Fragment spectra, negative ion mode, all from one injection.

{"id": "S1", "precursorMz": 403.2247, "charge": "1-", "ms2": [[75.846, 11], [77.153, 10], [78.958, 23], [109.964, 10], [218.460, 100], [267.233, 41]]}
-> Best ion formula, uncertain: C20H36O6P-. Much of the strong signal is not assigned to this ion. The spectrum may be mixed. RT = 3.9 min Collision energy 40.

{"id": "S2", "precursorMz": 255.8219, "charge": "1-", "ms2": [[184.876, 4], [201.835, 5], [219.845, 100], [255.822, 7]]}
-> Likely inorganic or metal-containing ion. RT = 3.9 min Collision energy 40.

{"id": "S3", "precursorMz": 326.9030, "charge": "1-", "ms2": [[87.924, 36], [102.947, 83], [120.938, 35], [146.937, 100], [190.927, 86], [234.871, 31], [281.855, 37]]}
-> Likely inorganic or metal-containing ion. RT = 3.8 min Collision energy 40.

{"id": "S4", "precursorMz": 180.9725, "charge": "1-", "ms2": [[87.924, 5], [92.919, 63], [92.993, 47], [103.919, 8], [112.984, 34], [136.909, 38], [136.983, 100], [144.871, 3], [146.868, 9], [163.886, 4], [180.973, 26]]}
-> Likely inorganic or metal-containing ion. RT = 3.9 min Collision energy 40.

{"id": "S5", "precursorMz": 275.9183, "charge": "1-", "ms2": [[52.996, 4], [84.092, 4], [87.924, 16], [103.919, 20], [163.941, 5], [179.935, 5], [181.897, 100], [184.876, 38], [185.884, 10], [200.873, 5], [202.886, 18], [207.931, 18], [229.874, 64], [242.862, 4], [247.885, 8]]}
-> Likely inorganic or metal-containing ion. The spectrum may be mixed. RT = 3.8 min Collision energy 40.

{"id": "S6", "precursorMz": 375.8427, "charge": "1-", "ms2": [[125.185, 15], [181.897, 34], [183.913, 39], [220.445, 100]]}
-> Likely inorganic or metal-containing ion. A better scan would help confirm this. RT = 3.9 min Collision energy 40.

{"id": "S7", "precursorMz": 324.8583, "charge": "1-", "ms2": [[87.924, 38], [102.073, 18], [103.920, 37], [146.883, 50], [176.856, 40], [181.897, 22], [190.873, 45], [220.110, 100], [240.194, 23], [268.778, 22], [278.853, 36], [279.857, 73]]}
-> Likely inorganic or metal-containing ion. RT = 3.9 min Collision energy 40.

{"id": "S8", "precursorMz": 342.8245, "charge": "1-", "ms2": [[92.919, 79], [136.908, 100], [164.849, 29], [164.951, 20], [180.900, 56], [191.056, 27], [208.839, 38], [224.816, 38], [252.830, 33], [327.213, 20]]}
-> Likely inorganic or metal-containing ion. RT = 3.9 min Collision energy 40.

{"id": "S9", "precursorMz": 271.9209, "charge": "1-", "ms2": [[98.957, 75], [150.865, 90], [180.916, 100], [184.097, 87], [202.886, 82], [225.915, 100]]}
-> Likely inorganic or metal-containing ion. RT = 3.9 min Collision energy 40.

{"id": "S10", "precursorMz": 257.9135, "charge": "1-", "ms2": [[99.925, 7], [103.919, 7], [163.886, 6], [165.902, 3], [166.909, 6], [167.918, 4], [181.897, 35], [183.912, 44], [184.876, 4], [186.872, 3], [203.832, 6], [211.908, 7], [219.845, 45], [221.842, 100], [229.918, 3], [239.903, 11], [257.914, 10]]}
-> Likely inorganic or metal-containing ion. The spectrum may be mixed. RT = 3.9 min Collision energy 40.

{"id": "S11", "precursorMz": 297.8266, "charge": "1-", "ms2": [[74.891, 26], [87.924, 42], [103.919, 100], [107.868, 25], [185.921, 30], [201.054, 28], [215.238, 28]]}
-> Likely inorganic or metal-containing ion. The spectrum may be mixed. RT = 3.9 min Collision energy 40.

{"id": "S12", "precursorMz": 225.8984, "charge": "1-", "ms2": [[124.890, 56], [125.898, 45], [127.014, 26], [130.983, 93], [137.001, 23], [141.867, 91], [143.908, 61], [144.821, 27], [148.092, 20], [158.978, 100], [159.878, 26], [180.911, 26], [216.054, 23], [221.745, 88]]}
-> Likely inorganic or metal-containing ion. RT = 3.8 min Collision energy 40.

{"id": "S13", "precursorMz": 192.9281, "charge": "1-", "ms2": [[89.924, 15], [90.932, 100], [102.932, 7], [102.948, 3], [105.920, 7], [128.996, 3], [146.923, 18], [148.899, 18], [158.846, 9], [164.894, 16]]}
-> Likely inorganic or metal-containing ion. RT = 3.9 min Collision energy 40.

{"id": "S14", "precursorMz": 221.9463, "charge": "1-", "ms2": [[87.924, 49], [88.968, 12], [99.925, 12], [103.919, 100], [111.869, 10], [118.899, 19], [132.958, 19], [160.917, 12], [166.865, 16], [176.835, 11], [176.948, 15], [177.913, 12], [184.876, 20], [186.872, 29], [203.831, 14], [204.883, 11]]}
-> Likely inorganic or metal-containing ion. RT = 3.9 min Collision energy 40.

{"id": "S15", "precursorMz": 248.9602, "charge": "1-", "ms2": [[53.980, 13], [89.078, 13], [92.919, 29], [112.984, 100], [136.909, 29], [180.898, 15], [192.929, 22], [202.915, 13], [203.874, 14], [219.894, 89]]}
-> Likely inorganic or metal-containing ion. RT = 3.9 min Collision energy 40.

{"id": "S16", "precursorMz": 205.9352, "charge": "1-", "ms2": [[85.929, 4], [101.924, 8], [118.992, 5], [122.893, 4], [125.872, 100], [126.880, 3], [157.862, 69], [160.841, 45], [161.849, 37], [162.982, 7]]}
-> Likely inorganic or metal-containing ion. The spectrum may be mixed. RT = 3.9 min Collision energy 40.

{"id": "S17", "precursorMz": 105.0182, "charge": "1-", "ms2": [[59.013, 13, "C2H3O2- loss of CH2O2"], [72.992, 41, "C2HO3- loss of CH4O"], [75.008, 17, "C2H3O3- loss of CH2O"], [87.924, 6], [105.018, 100, "precursor"]]}
-> Best ion formula, uncertain: C3H5O4-. RT = 3.9 min Collision energy 40.

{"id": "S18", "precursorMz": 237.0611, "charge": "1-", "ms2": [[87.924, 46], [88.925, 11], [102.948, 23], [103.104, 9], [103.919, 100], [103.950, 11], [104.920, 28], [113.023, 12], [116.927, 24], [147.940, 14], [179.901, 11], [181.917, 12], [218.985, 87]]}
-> Likely inorganic or metal-containing ion. The spectrum may be mixed. RT = 3.9 min Collision energy 40.

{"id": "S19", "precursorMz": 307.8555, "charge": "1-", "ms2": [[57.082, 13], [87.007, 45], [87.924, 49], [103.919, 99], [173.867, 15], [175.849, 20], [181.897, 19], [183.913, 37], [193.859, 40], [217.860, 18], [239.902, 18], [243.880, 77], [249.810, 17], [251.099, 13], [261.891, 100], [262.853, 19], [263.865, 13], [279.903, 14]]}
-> Likely inorganic or metal-containing ion. RT = 3.8 min Collision energy 40.

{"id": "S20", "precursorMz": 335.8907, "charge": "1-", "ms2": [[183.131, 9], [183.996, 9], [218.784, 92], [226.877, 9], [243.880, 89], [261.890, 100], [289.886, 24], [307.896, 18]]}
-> Likely inorganic or metal-containing ion. RT = 3.9 min Collision energy 40.

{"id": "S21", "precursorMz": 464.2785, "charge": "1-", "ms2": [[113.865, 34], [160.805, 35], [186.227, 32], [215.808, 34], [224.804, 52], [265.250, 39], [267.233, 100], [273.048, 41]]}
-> Best ion formula, uncertain: C22H43NO7P-. Much of the strong signal is not assigned to this ion. RT = 3.9 min Collision energy 40.

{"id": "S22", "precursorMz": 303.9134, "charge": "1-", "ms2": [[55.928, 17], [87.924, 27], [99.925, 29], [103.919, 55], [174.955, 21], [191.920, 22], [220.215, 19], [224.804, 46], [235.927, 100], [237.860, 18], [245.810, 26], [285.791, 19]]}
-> Likely inorganic or metal-containing ion. RT = 3.9 min Collision energy 40.

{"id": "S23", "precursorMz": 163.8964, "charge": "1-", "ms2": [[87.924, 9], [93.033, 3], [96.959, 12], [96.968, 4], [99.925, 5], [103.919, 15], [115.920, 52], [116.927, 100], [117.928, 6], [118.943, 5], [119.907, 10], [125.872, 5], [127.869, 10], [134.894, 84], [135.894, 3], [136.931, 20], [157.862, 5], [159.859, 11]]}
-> Likely inorganic or metal-containing ion. RT = 3.8 min Collision energy 40.

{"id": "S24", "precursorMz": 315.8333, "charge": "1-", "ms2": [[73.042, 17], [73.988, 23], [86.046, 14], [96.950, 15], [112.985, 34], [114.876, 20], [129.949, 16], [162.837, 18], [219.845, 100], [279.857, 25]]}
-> Likely inorganic or metal-containing ion. RT = 4.0 min Collision energy 40.

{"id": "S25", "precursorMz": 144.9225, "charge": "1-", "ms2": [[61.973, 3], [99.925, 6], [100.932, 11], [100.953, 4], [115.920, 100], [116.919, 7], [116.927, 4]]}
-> Likely inorganic or metal-containing ion. RT = 3.9 min Collision energy 40.

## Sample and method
Species: Edwardsiella tarda
MS platform: Agilent 6470A
Time: 5 h
Strain: ATCC 15947
Treatment: exogenous L-arginine
Medium: M9 minimal medium
Material: Bacterial cells
Sample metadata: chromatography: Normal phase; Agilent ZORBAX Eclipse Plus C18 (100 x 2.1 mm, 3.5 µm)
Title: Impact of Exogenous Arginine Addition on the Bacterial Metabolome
